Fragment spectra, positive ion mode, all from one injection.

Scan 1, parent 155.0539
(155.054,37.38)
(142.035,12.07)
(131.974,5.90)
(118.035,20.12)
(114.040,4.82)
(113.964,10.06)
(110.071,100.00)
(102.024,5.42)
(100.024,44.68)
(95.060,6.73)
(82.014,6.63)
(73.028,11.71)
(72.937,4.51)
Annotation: C3H8N4NaO2+; most likely C3H8N4O2 as [M+Na]+. No structure assigned. Much of the strong signal is not assigned to this ion. tR 0.3 min.

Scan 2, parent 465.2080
(465.207,53.17) [C19H33N2O11+ precursor]
(304.157,6.73)
(303.155,100.00) [C13H23N2O6+]
(285.144,6.25) [C13H21N2O5+]
(250.107,11.42) [C13H16NO4+]
(238.107,5.46) [C12H16NO4+]
(235.107,25.59) [C12H15N2O3+]
(218.081,9.72) [C12H12NO3+]
(188.091,6.89) [C8H14NO4+]
(176.070,5.02) [C10H10NO2+]
(116.070,20.14) [C5H10NO2+]
(99.044,10.10) [C5H7O2+]
(98.060,47.00) [C5H8NO+]
(85.028,7.08) [C4H5O2+]
Annotation: [M+H]+ of C19H32N2O11; a weak lead is COC1=C(NC(CCC(N)=O)COC2OC(CO)C(O)C(O)C2O)CC(O)(CO)CC1=O or something close to it. (p = 0.52). tR 0.3 min.
Structure candidates for C19H32N2O11 [M+H]+, most likely first: COC1=C(NC(CCC(N)=O)COC2OC(CO)C(O)C(O)C2O)CC(O)(CO)CC1=O: 0.26; COC1=C(NC(CCC(N)=O)COC2C(CO)OC(O)C(O)C2O)CC(O)(CO)CC1=O: 0.13; not listed: 0.61

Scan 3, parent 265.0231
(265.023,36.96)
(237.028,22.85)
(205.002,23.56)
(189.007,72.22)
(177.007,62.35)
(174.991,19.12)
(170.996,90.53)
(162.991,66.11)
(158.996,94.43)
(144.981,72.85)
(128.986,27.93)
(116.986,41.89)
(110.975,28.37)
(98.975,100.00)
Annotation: Likely calcium adduct ion: CaC7H13O8+. (p = 0.97). tR 0.3 min.

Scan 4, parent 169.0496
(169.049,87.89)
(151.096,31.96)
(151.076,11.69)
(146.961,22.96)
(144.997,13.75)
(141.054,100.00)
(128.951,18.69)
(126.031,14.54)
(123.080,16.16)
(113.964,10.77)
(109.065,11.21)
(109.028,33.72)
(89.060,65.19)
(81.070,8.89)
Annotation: C8H9O4+; most likely C8H8O4 as [M+H]+. No structure assigned. tR 0.4 min.

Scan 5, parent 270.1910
(253.128,54.54)
(239.148,16.10) [C10H23O6+]
(235.117,29.30)
(225.133,9.72) [C9H21O6+]
(207.123,38.38) [C9H19O5+]
(175.096,43.87) [C8H15O4+]
(147.065,12.30) [C6H11O4+]
(139.050,29.88)
(133.086,59.28) [C6H13O3+]
(131.070,25.51) [C6H11O3+]
(121.086,25.88) [C5H13O3+]
(103.039,100.00) [C4H7O3+]
(89.060,74.80) [C4H9O2+]
(87.044,35.77) [C4H7O2+]
Annotation: Ion formula probably C11H28NO6+. This ion alone may not settle the call. (p = 0.75). tR 0.4 min.

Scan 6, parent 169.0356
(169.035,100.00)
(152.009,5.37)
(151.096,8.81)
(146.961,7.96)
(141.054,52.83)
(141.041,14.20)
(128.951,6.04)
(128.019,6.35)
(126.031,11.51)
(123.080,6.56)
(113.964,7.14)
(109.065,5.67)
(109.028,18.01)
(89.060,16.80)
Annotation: C5H5N4O3+; most likely C5H4N4O3 as [M+H]+. No structure assigned. tR 0.4 min.

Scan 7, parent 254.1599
(210.076,32.12)
(209.102,89.10) [C8H17O6+]
(208.997,39.37)
(191.092,28.87) [C8H15O5+]
(168.066,23.54)
(163.097,59.37) [C7H15O4+]
(131.974,44.66)
(113.964,56.22)
(103.039,100.00) [C4H7O3+]
(99.044,26.40) [C5H7O2+]
(89.060,48.33) [C4H9O2+]
(87.044,71.67) [C4H7O2+]
(85.028,25.32) [C4H5O2+]
(71.049,22.92) [C4H7O+]
Annotation: Ion formula probably C10H24NO6+. A better scan would help confirm this. (p = 0.73). tR 0.4 min.

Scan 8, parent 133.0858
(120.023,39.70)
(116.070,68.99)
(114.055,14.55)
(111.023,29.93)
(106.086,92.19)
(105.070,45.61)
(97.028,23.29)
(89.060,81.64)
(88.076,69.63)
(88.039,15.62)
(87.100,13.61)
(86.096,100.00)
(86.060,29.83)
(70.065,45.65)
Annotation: Low-mass fragments fit 89.060 C4H9O2+, 88.076 C4H10NO+, 88.039 C3H6NO2+, 86.060 C4H8NO+, 70.065 C4H8N+. Often a marker: 89.060 (polyethylene glycol unit), 70.065 (proline immonium); isomers are possible. tR 0.5 min.

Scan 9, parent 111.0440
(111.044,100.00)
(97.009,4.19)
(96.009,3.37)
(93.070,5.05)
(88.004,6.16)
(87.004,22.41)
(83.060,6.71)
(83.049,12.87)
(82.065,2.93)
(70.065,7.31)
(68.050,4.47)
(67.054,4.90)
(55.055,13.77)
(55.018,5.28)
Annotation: Neutral losses: CO to 83.049, CO2 to 67.054. Low-mass fragments fit 83.049 C5H7O+, 67.054 C5H7+, 55.055 C4H7+, 55.018 C3H3O+. tR 0.4 min.

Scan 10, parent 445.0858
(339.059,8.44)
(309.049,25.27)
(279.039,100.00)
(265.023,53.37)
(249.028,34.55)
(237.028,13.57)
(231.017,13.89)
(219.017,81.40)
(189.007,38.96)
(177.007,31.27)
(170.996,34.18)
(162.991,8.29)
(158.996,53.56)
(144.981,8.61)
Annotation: Ranked ion formulas (unconfirmed): C19H22N2NaO5S2+, score 0.13. Neutral losses: C6H12O6 to 265.023. tR 0.3 min.

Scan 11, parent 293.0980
(293.098,13.04) [C10H17N2O8+ precursor]
(276.144,35.13)
(258.133,16.05)
(230.138,19.69)
(160.133,5.80)
(160.060,100.00) [C6H10NO4+ (*CCN(CC(=O)O)CC(=O)O)]
(144.102,5.80) [C7H14NO2+]
(132.102,8.14) [C6H14NO2+]
(132.065,55.81) [C5H10NO3+]
(114.055,6.60) [C5H8NO2+]
(88.039,7.28) [C3H6NO2+]
(86.096,8.48) [C5H12N+]
(86.060,4.33) [C4H8NO+]
Annotation: Likely EDTA, O=C(O)CN(CCN(CC(=O)O)CC(=O)O)CC(=O)O (C10H16N2O8, [M+H]+). (p = 0.85). tR 0.4 min.
Structure candidates for C10H16N2O8 [M+H]+, most likely first: EDTA, O=C(O)CN(CCN(CC(=O)O)CC(=O)O)CC(=O)O: 0.85; not listed: 0.15

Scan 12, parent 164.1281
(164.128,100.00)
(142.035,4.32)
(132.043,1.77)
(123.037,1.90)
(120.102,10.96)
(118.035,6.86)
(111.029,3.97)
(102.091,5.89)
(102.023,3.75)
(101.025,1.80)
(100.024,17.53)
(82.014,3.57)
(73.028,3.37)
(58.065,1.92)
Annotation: Ion formula probably C7H18NO3+. tR 0.3 min.

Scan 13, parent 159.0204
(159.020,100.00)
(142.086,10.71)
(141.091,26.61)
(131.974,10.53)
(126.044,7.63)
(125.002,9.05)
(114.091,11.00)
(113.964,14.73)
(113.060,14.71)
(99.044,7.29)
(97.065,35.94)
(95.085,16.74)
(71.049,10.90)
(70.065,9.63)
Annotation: Neutral losses: C2H7N to 113.964. Low-mass fragments fit 99.044 C5H7O2+, 71.049 C4H7O+. tR 0.4 min.

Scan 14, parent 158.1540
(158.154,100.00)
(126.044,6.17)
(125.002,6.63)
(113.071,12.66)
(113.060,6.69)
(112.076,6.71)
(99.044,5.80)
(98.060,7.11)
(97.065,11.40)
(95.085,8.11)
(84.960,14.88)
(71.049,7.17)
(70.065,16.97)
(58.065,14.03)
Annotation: Ion formula C9H20NO+; adduct and structure open. tR 0.4 min.

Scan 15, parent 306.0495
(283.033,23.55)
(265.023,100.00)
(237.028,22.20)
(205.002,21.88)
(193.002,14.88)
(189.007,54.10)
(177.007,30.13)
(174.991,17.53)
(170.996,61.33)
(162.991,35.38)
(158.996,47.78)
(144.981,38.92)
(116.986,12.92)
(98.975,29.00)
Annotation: Likely metal adduct ion. (p = 0.81). tR 0.3 min.

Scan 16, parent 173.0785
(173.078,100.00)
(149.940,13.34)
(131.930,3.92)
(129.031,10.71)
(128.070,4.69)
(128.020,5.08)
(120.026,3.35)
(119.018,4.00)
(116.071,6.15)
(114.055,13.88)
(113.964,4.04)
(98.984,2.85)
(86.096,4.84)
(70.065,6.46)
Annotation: Neutral losses: C2H7N to 128.020. Low-mass fragments fit 128.070 C6H10NO2+, 116.071 C5H10NO2+, 114.055 C5H8NO2+, 70.065 C4H8N+. Often a marker: 70.065 (proline immonium); isomers are possible. tR 0.3 min.

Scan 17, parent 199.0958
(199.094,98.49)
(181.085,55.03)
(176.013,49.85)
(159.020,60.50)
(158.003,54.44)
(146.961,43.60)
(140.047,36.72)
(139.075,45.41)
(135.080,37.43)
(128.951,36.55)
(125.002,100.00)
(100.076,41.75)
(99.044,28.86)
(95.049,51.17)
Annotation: Neutral losses: H2O to 181.085, C2H4O2 to 139.075, CH2O2 + H2O to 135.080. Low-mass fragments fit 139.075 C8H11O2+, 135.080 C9H11O+, 99.044 C5H7O2+, 95.049 C6H7O+. tR 0.5 min.

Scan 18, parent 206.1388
(206.139,92.68) [C9H20NO4+ precursor]
(188.128,34.50) [C9H18NO3+]
(171.065,10.64)
(170.117,17.82) [C9H16NO2+]
(166.086,13.34)
(162.102,26.46)
(125.060,8.77) [C7H9O2+]
(120.081,36.84) [C8H10N+]
(102.055,24.72) [C4H8NO2+ (*C(=O)NCCCO)]
(95.060,17.09)
(95.049,6.20) [C6H7O+]
(76.076,100.00) [C3H10NO+]
(74.024,10.02) [C2H4NO2+]
(58.065,8.44) [C3H8N+]
Annotation: Likely Dexpanthenol, CC(C)(CO)C(O)C(=O)NCCCO (C9H19NO4, [M+H]+). Class: Fatty Acyls. (p = 0.81). tR 0.5 min.
Structure candidates for C9H19NO4 [M+H]+, most likely first: Dexpanthenol, CC(C)(CO)C(O)C(=O)NCCCO: 0.81; not listed: 0.19

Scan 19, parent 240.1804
(195.123,58.84) [C8H19O5+]
(177.112,6.06) [C8H17O4+]
(151.096,4.76) [C6H15O4+ (*OCCOCCOCCO)]
(134.089,4.61)
(133.086,41.26)
(107.070,4.44) [C4H11O3+ (*OCCOCCO)]
(90.063,7.32)
(89.060,100.00) [C4H9O2+]
Annotation: Likely 3,6,9,12-Tetraoxatetradecan-1-ol, CCOCCOCCOCCOCCO (C10H22O5, [M+NH4]+). (p = 0.76). tR 0.5 min.
Structure candidates for C10H22O5 [M+NH4]+, most likely first: 3,6,9,12-Tetraoxatetradecan-1-ol, CCOCCOCCOCCOCCO: 0.76; not listed: 0.24

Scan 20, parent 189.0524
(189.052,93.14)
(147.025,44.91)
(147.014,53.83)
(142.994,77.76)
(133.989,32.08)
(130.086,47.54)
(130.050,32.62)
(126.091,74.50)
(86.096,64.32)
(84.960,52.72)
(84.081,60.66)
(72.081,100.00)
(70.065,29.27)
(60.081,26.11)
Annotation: Low-mass fragments fit 130.050 C5H8NO3+, 84.081 C5H10N+, 72.081 C4H10N+, 70.065 C4H8N+, 60.081 C3H10N+. Often a marker: 84.081 (lysine or pipecolate immonium), 70.065 (proline immonium); isomers are possible. tR 0.3 min.

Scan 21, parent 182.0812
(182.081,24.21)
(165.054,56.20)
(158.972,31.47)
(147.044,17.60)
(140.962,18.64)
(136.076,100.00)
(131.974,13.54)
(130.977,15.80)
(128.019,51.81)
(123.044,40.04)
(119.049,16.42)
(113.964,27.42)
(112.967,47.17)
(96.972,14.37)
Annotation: [M+H]+ of C9H11NO3; best candidate, uncertain: Tyrosine, NC(Cc1ccc(O)cc1)C(=O)O. tR 0.3 min.

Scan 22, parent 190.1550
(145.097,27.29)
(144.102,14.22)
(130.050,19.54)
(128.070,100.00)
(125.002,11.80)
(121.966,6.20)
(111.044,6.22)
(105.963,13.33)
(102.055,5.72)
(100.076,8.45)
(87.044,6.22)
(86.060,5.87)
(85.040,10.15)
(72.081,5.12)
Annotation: Neutral losses: C2H7N to 145.097. Low-mass fragments fit 145.097 C6H13N2O2+, 144.102 C7H14NO2+, 102.055 C4H8NO2+, 100.076 C5H10NO+, 87.044 C4H7O2+, 86.060 C4H8NO+, 72.081 C4H10N+. tR 0.4 min.

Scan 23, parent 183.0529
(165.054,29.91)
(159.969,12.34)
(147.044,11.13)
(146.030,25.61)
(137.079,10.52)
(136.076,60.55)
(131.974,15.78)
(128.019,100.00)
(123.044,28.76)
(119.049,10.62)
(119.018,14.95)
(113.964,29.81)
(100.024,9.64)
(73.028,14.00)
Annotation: Ion formula probably C6H12KN2O2+. This ion alone may not settle the call. Much of the strong signal is not assigned to this ion. tR 0.3 min.

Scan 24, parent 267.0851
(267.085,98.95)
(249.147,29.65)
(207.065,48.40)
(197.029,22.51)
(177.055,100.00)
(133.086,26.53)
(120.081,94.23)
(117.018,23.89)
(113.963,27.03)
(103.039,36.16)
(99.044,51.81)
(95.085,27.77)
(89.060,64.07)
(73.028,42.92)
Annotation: Neutral losses: C2H4O2 to 207.065. Low-mass fragments fit 133.086 C6H13O3+, 120.081 C8H10N+, 117.018 C4H5O4+, 103.039 C4H7O3+, 99.044 C5H7O2+, 95.085 C7H11+, 89.060 C4H9O2+, 73.028 C3H5O2+. Often a marker: 133.086 (polyethylene glycol unit), 120.081 (phenylalanine immonium), 89.060 (polyethylene glycol unit); isomers are possible. tR 0.5 min.

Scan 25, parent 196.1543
(173.029,13.29)
(171.013,7.28)
(151.096,4.02) [C6H15O4+]
(134.089,4.90)
(133.086,24.08) [C6H13O3+]
(131.974,6.81)
(113.964,9.66)
(107.070,7.40) [C4H11O3+]
(90.063,11.30)
(89.060,100.00) [C4H9O2+]
Annotation: [M+NH4]+ of C8H18O4; best candidate, uncertain: 2-[2-(2-Ethoxyethoxy)ethoxy]ethanol, CCOCCOCCOCCO. (p = 0.52). tR 0.4 min.
Structure candidates for C8H18O4 [M+NH4]+, most likely first: 2-[2-(2-Ethoxyethoxy)ethoxy]ethanol, CCOCCOCCOCCO: 0.52; not listed: 0.48

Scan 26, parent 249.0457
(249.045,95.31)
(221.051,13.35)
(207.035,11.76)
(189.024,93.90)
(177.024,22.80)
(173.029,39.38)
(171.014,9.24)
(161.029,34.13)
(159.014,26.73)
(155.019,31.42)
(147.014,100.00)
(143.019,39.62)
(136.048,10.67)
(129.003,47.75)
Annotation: Neutral losses: CO to 221.051, C2H2O to 207.035, C2H4O2 to 189.024. tR 0.3 min.

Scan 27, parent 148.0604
(148.060,12.18) [C5H10NO4+ precursor]
(131.054,4.02)
(130.086,8.31)
(130.050,47.29) [C5H8NO3+]
(106.086,4.92)
(105.033,65.62)
(102.055,38.16) [C4H8NO2+]
(88.039,4.64) [C3H6NO2+]
(87.044,4.09) [C4H7O2+]
(85.048,5.03)
(84.081,5.20)
(84.044,100.00) [C4H6NO+]
Annotation: [M+H]+ of C5H9NO4; best candidate, uncertain: glutamic acid, NC(CCC(=O)O)C(=O)O. Class: Carboxylic acids and derivatives. (p = 0.58). tR 0.3 min.
Structure candidates for C5H9NO4 [M+H]+, most likely first: glutamic acid, NC(CCC(=O)O)C(=O)O: 0.58; not listed: 0.42

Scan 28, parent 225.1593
(225.160,26.51) [C12H21N2O2+ precursor]
(208.133,5.13) [C12H18NO2+]
(191.091,5.70)
(163.096,5.71)
(103.039,8.03)
(98.096,100.00) [C6H12N+]
(89.060,5.21)
(87.044,5.27) [C4H7O2+]
Annotation: C12H21N2O2+; most likely C12H20N2O2 as [M+H]+. No structure assigned. (p = 0.75). tR 0.5 min.

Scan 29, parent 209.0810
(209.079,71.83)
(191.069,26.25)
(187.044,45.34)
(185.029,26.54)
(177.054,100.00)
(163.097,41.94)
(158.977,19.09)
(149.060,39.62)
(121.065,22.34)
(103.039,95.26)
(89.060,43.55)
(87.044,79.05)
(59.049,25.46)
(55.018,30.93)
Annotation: Ranked ion formulas (unconfirmed): C11H13O4+, score 0.85. Assuming C11H13O4+: main product ions: 191.069 C11H11O3+, 177.054 C10H9O3+, 149.060 C9H9O2+, 121.065 C8H9O+, 103.039 C4H7O3+, 89.060 C4H9O2+, 87.044 C4H7O2+, 59.049 C3H7O+, 55.018 C3H3O+. Neutral losses: H2O to 191.069, CH4O to 177.054, C2H4O2 to 149.060. tR 0.4 min.

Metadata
Source given for the study: built environment
Mass spectrometer: Q Exactive
Preparation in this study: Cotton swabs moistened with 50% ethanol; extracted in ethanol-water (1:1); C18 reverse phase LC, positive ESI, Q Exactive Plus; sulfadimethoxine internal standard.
Sample metadata: method: C18 positive ESI Q Exactive Plus; extract: 50% ethanol; surface location: floor_office; setting: research building; material: cloth surface swab
Dataset: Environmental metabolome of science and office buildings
Tags: built environment
Accession: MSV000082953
